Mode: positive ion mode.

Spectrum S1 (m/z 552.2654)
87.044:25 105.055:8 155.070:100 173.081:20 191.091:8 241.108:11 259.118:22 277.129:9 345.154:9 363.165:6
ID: Likely CC(O)CC(=O)OC(C)CC(=O)OC(C)CC(=O)OC(C)CC(=O)OC(C)CC(=O)OC(C)CC(=O)O (C24H38O13, [M+NH4]+). Class: Carboxylic acids and derivatives. Confidence 0.76. RT = 5.2 min.
Annotated peaks: 363.165 C16H27O9+; 345.154 C16H25O8+; 277.129 C12H21O7+; 259.118 C12H19O6+; 241.108 C12H17O5+; 191.091 C8H15O5+; 173.081 C8H13O4+; 155.070 C8H11O3+; 105.055 C4H9O3+; 87.044 C4H7O2+
Ranked candidates for C24H38O13 [M+NH4]+: CC(O)CC(=O)OC(C)CC(=O)OC(C)CC(=O)OC(C)CC(=O)OC(C)CC(=O)OC(C)CC(=O)O: 0.76; something else: 0.24

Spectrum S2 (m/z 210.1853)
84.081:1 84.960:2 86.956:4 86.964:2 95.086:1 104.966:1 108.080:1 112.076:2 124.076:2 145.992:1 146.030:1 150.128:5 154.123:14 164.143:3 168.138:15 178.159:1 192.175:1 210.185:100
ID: C13H24NO+; most likely C13H23NO as [M+H]+. No structure assigned. Confidence 0.84. RT = 4.9 min.
Annotated peaks: 210.185 C13H24NO+ precursor; 192.175 C13H22N+ (loss of H2O); 178.159 C12H20N+ (loss of CH4O); 168.138 C10H18NO+ (loss of C3H6); 164.143 C11H18N+ (loss of C2H6O); 154.123 C9H16NO+ (loss of C4H8); 150.128 C10H16N+ (loss of C3H8O); 124.076 C7H10NO+ (loss of C6H14); 112.076 C6H10NO+ (loss of C7H14); 108.080 C7H10N+; 95.086 C7H11+; 84.081 C5H10N+

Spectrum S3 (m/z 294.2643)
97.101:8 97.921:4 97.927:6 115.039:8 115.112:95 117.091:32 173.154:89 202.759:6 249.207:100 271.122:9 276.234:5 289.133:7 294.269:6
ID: C15H36NO4+; most likely C15H32O4 as [M+NH4]+. No structure assigned. Confidence 0.87. RT = 5.3 min.
Annotated peaks: 249.207 C13H29O4+ (loss of C2H7N); 117.091 C6H13O2+; 115.112 C7H15O+; 97.101 C7H13+
Ranked candidates for C15H32O4 [M+NH4]+: 1-[2-[2-(2-ethoxypropoxy)propoxy]propoxy]butane, CCCCOCC(C)OCC(C)OCC(C)OCC: 0.11; something else: 0.89

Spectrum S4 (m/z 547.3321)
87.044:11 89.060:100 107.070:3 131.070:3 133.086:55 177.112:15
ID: Likely dodecaethylene glycol, OCCOCCOCCOCCOCCOCCOCCOCCOCCOCCOCCOCCO (C24H50O13, [M+H]+). Class: Organooxygen compounds. Confidence 0.84. RT = 3.3 min.
Annotated peaks: 177.112 C8H17O4+ (*CCOCCOCCOCCO); 133.086 C6H13O3+ (*CCOCCOCCO); 89.060 C4H9O2+ (*CCOCCO); 87.044 C4H7O2+
Ranked candidates for C24H50O13 [M+H]+: dodecaethylene glycol, OCCOCCOCCOCCOCCOCCOCCOCCOCCOCCOCCOCCO: 0.84; something else: 0.16

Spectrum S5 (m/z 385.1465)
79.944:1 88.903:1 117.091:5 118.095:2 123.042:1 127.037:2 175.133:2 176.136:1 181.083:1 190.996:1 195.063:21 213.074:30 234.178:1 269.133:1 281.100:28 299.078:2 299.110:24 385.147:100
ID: Likely CC(O)CC(=O)OC(C)CC(=O)OC(C)CC(=O)OC(C)CC(=O)O (C16H26O9, [M+Na]+). Class: Carboxylic acids and derivatives. Confidence 0.78. RT = 4.3 min.
Annotated peaks: 385.147 C16H26NaO9+ precursor; 299.110 C12H20NaO7+ (loss of C4H6O2); 281.100 C12H18NaO6+; 213.074 C8H14NaO5+; 195.063 C8H12NaO4+; 175.133 C9H19O3+; 127.037 C4H8NaO3+; 123.042 C5H8NaO2+; 117.091 C6H13O2+
Ranked candidates for C16H26O9 [M+Na]+: CC(O)CC(=O)OC(C)CC(=O)OC(C)CC(=O)OC(C)CC(=O)O: 0.78; something else: 0.22

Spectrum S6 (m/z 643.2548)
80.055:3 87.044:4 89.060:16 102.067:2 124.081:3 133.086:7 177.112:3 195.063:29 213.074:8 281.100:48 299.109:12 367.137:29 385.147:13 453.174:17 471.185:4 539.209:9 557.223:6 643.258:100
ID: Likely CC(O)CC(=O)OC(C)CC(=O)OC(C)CC(=O)OC(C)CC(=O)OC(C)CC(=O)OC(C)CC(=O)OC(C)CC(=O)O (C28H44O15, [M+Na]+). Class: Carboxylic acids and derivatives. Confidence 0.78. RT = 5.4 min.
Annotated peaks: 643.258 C28H44NaO15+ precursor; 557.223 C26H37O13+ (loss of C2H7NaO2); 539.209 C24H36NaO12+; 385.147 C16H26NaO9+; 367.137 C16H24NaO8+; 281.100 C12H18NaO6+; 213.074 C8H14NaO5+; 195.063 C8H12NaO4+; 177.112 C8H17O4+; 133.086 C6H13O3+ (*C(C)OC(=O)CC(C)O); 89.060 C4H9O2+; 87.044 C4H7O2+
Ranked candidates for C28H44O15 [M+Na]+: CC(O)CC(=O)OC(C)CC(=O)OC(C)CC(=O)OC(C)CC(=O)OC(C)CC(=O)OC(C)CC(=O)OC(C)CC(=O)O: 0.78; something else: 0.22

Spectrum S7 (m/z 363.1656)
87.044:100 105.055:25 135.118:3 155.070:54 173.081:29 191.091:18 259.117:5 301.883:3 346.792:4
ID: Tentatively CC(O)CC(=O)OC(C)CC(=O)OC(C)CC(=O)OC(C)CC(=O)O (C16H26O9, [M+H]+). Class: Carboxylic acids and derivatives. Confidence 0.64. RT = 4.3 min.
Annotated peaks: 259.117 C12H19O6+; 191.091 C8H15O5+; 173.081 C8H13O4+; 155.070 C8H11O3+; 105.055 C4H9O3+; 87.044 C4H7O2+
Ranked candidates for C16H26O9 [M+H]+: CC(O)CC(=O)OC(C)CC(=O)OC(C)CC(=O)OC(C)CC(=O)O: 0.64; something else: 0.36

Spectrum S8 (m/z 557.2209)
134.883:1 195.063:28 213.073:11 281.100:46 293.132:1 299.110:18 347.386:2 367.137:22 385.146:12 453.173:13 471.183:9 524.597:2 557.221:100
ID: Likely CC(O)CC(=O)OC(C)CC(=O)OC(C)CC(=O)OC(C)CC(=O)OC(C)CC(=O)OC(C)CC(=O)O (C24H38O13, [M+Na]+). Class: Carboxylic acids and derivatives. Confidence 0.79. RT = 5.2 min.
Annotated peaks: 557.221 C24H38NaO13+ precursor; 471.183 C20H32NaO11+ (loss of C4H6O2); 453.173 C20H30NaO10+; 385.146 C16H26NaO9+; 367.137 C16H24NaO8+; 299.110 C12H20NaO7+; 281.100 C12H18NaO6+; 213.073 C8H14NaO5+; 195.063 C8H12NaO4+
Ranked candidates for C24H38O13 [M+Na]+: CC(O)CC(=O)OC(C)CC(=O)OC(C)CC(=O)OC(C)CC(=O)OC(C)CC(=O)OC(C)CC(=O)O: 0.79; something else: 0.21

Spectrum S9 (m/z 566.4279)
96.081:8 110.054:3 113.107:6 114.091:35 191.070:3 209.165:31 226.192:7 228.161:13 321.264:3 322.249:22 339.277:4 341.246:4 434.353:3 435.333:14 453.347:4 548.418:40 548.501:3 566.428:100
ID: Tentatively O=C1CCCCCNC(=O)CCCCCNC(=O)CCCCCNC(=O)CCCCCNC(=O)CCCCCN1 (C30H55N5O5, [M+H]+). Confidence 0.58. RT = 3.5 min.
Annotated peaks: 566.428 C30H56N5O5+ precursor; 548.418 C30H54N5O4+ (loss of H2O); 435.333 C24H43N4O3+; 434.353 C29H44N3+; 322.249 C18H32N3O2+; 226.192 C12H24N3O+; 209.165 C12H21N2O+; 191.070 C11H11O3+; 114.091 C6H12NO+; 113.107 C6H13N2+; 96.081 C6H10N+
Ranked candidates for C30H55N5O5 [M+H]+: O=C1CCCCCNC(=O)CCCCCNC(=O)CCCCCNC(=O)CCCCCNC(=O)CCCCCN1: 0.58; something else: 0.42

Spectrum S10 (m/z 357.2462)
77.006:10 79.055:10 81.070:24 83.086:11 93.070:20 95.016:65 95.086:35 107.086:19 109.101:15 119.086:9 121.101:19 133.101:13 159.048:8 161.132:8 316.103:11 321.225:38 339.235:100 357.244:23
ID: Losses from the precursor: H2O to 339.235, 2 H2O to 321.225. Ranked ion formulas (unconfirmed): C20H37O3S+, score 0.70. Under C20H37O3S+: main product ions: 339.235 C20H35O2S+, 321.225 C20H33OS+, 161.132 C12H17+, 159.048 C7H11O2S+, 133.101 C10H13+, 121.101 C9H13+, 119.086 C9H11+, 109.101 C8H13+, 107.086 C8H11+, 95.086 C7H11+, 95.016 C2H7O2S+, 93.070 C7H9+, 83.086 C6H11+, 81.070 C6H9+, 79.055 C6H7+, 77.006 C2H5OS+. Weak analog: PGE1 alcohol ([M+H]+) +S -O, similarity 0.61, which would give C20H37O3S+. RT = 5.2 min

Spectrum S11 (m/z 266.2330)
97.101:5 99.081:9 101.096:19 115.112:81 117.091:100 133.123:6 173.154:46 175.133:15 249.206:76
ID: Tentatively Tri(propylene glycol) butyl ether, CCCCOCC(C)OCC(C)OCC(C)O (C13H28O4, [M+NH4]+). Class: Organooxygen compounds. Confidence 0.70. RT = 5.2 min.
Annotated peaks: 249.206 C13H29O4+ (loss of NH3); 173.154 C10H21O2+ (loss of C3H11NO2); 133.123 C7H17O2+; 117.091 C6H13O2+; 115.112 C7H15O+; 101.096 C6H13O+; 99.081 C6H11O+; 97.101 C7H13+
Ranked candidates for C13H28O4 [M+NH4]+: Tri(propylene glycol) butyl ether, CCCCOCC(C)OCC(C)OCC(C)O: 0.70; 3-[3-(3-butoxypropoxy)propoxy]propan-1-ol, CCCCOCCCOCCCOCCCO: 0.08; something else: 0.22

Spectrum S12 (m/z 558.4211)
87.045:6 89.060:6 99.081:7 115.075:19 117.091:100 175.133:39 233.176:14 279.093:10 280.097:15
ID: Tentatively PPG (9), CC(O)COC(C)COC(C)COC(C)COC(C)COC(C)COC(C)COC(C)COC(C)CO (C27H56O10, [M+NH4]+). Class: Organooxygen compounds. Confidence 0.65. RT = 5.3 min.
Annotated peaks: 233.176 C12H25O4+; 175.133 C9H19O3+; 117.091 C6H13O2+; 115.075 C6H11O2+; 99.081 C6H11O+; 89.060 C4H9O2+; 87.045 C4H7O2+
Ranked candidates for C27H56O10 [M+NH4]+: PPG (9), CC(O)COC(C)COC(C)COC(C)COC(C)COC(C)COC(C)COC(C)COC(C)CO: 0.65; something else: 0.35

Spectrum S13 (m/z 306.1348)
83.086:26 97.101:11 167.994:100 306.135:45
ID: Best ion formula, uncertain: C17H24NS2+. Confidence 0.51. RT = 5.3 min.
Annotated peaks: 306.135 C17H24NS2+ precursor; 167.994 C7H6NS2+; 97.101 C7H13+; 83.086 C6H11+

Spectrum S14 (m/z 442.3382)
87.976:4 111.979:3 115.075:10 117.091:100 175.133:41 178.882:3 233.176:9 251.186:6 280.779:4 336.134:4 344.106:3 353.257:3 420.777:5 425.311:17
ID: Likely PPG (7), CC(O)COC(C)COC(C)COC(C)COC(C)COC(C)COC(C)CO (C21H44O8, [M+NH4]+). Class: Organooxygen compounds. Confidence 0.75. RT = 4.7 min.
Annotated peaks: 425.311 C21H45O8+ (loss of NH3); 251.186 C12H27O5+; 175.133 C9H19O3+; 117.091 C6H13O2+; 115.075 C6H11O2+
Ranked candidates for C21H44O8 [M+NH4]+: PPG (7), CC(O)COC(C)COC(C)COC(C)COC(C)COC(C)COC(C)CO: 0.75; CC(O)COCC(C)OCC(C)OCC(C)OCC(C)OCC(C)OCC(C)O: 0.04; something else: 0.21

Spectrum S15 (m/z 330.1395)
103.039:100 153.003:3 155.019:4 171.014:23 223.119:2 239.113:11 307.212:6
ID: C11H24NO10+; most likely C11H20O10 as [M+NH4]+. No structure assigned. This ion alone may not settle the call. Confidence 0.78. RT = 4.3 min.
Annotated peaks: 239.113 C9H19O7+ (loss of C2H5NO3); 171.014 C3H7O8+; 155.019 C3H7O7+; 103.039 C4H7O3+

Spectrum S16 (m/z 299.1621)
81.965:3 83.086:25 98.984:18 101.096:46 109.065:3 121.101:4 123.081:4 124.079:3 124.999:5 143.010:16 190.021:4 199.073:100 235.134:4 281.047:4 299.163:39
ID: Likely Bis(2-butoxyethyl) hydrogen phosphate, CCCCOCCOP(=O)(O)OCCOCCCC (C12H27O6P, [M+H]+). Class: Organic phosphoric acids and derivatives. Confidence 0.78. RT = 4.1 min.
Annotated peaks: 299.163 C12H28O6P+ precursor; 199.073 C6H16O5P+ (*OP(=O)(O)OCCOCCCC); 143.010 C2H8O5P+; 124.999 C2H6O4P+; 123.081 C8H11O+; 101.096 C6H13O+ (*CCOCCCC); 98.984 H4O4P+; 83.086 C6H11+
Ranked candidates for C12H27O6P [M+H]+: Bis(2-butoxyethyl) hydrogen phosphate, CCCCOCCOP(=O)(O)OCCOCCCC: 0.78; something else: 0.22

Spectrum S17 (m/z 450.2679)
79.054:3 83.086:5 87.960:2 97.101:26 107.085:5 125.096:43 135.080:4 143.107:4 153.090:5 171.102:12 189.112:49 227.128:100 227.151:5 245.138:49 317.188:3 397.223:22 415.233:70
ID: Best ion formula, uncertain: C21H40NO9+. RT = 5.1 min.
Annotated peaks: 415.233 C21H35O8+ (loss of H2O + NH3); 397.223 C21H33O7+ (loss of 2 H2O + NH3); 245.138 C12H21O5+; 227.128 C12H19O4+; 189.112 C9H17O4+; 171.102 C9H15O3+; 153.090 C9H13O2+; 135.080 C9H11O+; 125.096 C8H13O+; 107.085 C8H11+; 97.101 C7H13+; 83.086 C6H11+

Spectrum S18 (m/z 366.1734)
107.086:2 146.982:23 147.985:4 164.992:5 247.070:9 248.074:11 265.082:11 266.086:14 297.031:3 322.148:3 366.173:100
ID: Best ion formula, uncertain: C14H31NaO7P+. The selected precursor is its M+1 isotope peak. Confidence 0.73. RT = 5.2 min

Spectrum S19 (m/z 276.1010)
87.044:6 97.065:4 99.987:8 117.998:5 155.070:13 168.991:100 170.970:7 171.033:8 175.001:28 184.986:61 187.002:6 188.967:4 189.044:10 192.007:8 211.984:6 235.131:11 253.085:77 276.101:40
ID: By mass alone: 155.070 C8H11O3+, 87.044 C4H7O2+. RT = 4.7 min

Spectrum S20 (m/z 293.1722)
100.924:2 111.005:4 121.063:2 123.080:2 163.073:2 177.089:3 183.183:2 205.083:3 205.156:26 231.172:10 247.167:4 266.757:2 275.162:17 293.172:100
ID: C15H26NaO4+; most likely C15H26O4 as [M+Na]+. No structure assigned. Confidence 0.83. RT = 5.1 min.
Annotated peaks: 293.172 C15H26NaO4+ precursor; 275.162 C15H24NaO3+ (loss of H2O); 247.167 C14H24NaO2+ (loss of CH2O2); 231.172 C14H24NaO+ (loss of CH2O3); 205.156 C12H22NaO+ (loss of C3H4O3); 205.083 C10H14NaO3+ (loss of C5H12O); 177.089 C9H14NaO2+; 163.073 C8H12NaO2+; 123.080 C8H11O+; 121.063 C6H10NaO+; 111.005 C3H4NaO3+

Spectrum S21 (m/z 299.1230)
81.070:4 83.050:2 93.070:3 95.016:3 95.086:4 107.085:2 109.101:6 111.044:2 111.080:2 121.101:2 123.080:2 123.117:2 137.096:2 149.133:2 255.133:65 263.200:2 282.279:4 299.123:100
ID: Losses from the precursor: CO2 to 255.133. By mass alone: 109.101 C8H13+, 95.086 C7H11+, 81.070 C6H9+. Ranked ion formulas (unconfirmed): C13H19N2O6+, score 0.12. RT = 5.4 min

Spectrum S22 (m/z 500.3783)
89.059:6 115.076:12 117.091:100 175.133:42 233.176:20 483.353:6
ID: Likely PPG (8), CC(O)COC(C)COC(C)COC(C)COC(C)COC(C)COC(C)COC(C)CO (C24H50O9, [M+NH4]+). Class: Organooxygen compounds. Confidence 0.76. RT = 5.0 min.
Annotated peaks: 483.353 C24H51O9+ (loss of NH3); 175.133 C9H19O3+; 117.091 C6H13O2+; 115.076 C6H11O2+; 89.059 C4H9O2+ (*COC(C)CO)
Ranked candidates for C24H50O9 [M+NH4]+: PPG (8), CC(O)COC(C)COC(C)COC(C)COC(C)COC(C)COC(C)COC(C)CO: 0.76; OCCCOCCCOCCCOCCCOCCCOCCCOCCCOCCCO: 0.05; CC(O)COC(C)COC(C)COC(C)COCC(C)OCC(C)OCC(C)OCC(C)O: 0.04; something else: 0.15

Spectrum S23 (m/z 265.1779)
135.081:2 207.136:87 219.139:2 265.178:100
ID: Best ion formula, uncertain: C14H26NaO3+. Confidence 0.81. RT = 4.9 min.
Annotated peaks: 265.178 C14H26NaO3+ precursor; 207.136 C11H20NaO2+ (loss of C3H6O)

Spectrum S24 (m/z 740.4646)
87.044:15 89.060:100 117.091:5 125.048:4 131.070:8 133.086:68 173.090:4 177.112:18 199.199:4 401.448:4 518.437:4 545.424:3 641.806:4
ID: Likely HO-PEG16-OH, OCCOCCOCCOCCOCCOCCOCCOCCOCCOCCOCCOCCOCCOCCOCCOCCO (C32H66O17, [M+NH4]+). Class: Organooxygen compounds. Confidence 0.83. RT = 3.5 min.
Annotated peaks: 177.112 C8H17O4+ (*CCOCCOCCOCCO); 133.086 C6H13O3+ (*CCOCCOCCO); 131.070 C6H11O3+; 117.091 C6H13O2+; 89.060 C4H9O2+ (*CCOCCO); 87.044 C4H7O2+
Ranked candidates for C32H66O17 [M+NH4]+: HO-PEG16-OH, OCCOCCOCCOCCOCCOCCOCCOCCOCCOCCOCCOCCOCCOCCOCCOCCO: 0.83; something else: 0.17

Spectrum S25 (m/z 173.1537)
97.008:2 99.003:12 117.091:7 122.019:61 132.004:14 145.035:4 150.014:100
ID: C10H21O2+; most likely C10H20O2 as [M+H]+. No structure assigned. Some main peaks are unassigned, so the spectrum may be mixed. RT = 5.3 min

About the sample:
Instrument: Q Exactive
Sample: run type: pooled QC
Study: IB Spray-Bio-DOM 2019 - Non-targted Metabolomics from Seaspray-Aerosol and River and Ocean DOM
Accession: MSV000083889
